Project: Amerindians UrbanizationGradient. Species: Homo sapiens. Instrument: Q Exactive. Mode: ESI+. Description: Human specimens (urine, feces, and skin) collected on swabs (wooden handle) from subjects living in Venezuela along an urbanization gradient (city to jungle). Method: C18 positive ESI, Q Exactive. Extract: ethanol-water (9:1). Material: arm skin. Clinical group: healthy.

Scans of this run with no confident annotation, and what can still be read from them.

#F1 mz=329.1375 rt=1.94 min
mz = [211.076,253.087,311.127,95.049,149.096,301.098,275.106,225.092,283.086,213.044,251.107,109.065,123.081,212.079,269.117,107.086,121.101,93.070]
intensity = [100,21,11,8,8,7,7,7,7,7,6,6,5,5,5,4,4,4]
label = ["C14H11O2+","C16H13O3+","C19H19O4+","C6H7O+","C10H13O+","","C19H15O2+","C15H13O2+","","","C17H15O2+","C7H9O+","","","C17H17O3+","C8H11+","","C7H9+"]
Ion C19H21O5+, likely [M+H]+ of C19H20O5; structure open. Estimated probability 0.78.
Candidates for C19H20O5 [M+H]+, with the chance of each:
- 15% O=C1CCc2ccc(O)c(c2)-c2cc(ccc2O)CC(O)C(O)C1
- 4% Casuarinondiol, O=C1CCC(O)Cc2ccc(O)c(c2)-c2cc(ccc2O)CC1O
- 81% not listed

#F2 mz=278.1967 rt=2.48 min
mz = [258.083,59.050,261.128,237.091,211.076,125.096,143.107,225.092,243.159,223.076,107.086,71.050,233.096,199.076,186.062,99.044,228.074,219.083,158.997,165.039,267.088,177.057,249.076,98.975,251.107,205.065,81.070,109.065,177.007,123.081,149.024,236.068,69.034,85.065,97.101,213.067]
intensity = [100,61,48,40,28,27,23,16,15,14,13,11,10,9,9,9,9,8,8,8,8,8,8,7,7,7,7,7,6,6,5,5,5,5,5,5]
Precursor loses H2O + NH3 to 243.159. By mass alone: 71.050 C4H7O+, 59.050 C3H7O+.

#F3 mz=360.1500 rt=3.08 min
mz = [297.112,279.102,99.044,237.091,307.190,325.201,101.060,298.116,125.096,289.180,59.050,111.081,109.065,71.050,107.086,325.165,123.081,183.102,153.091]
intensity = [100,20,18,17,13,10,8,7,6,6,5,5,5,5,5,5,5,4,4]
By mass alone: 107.086 C8H11+, 71.050 C4H7O+, 59.050 C3H7O+.
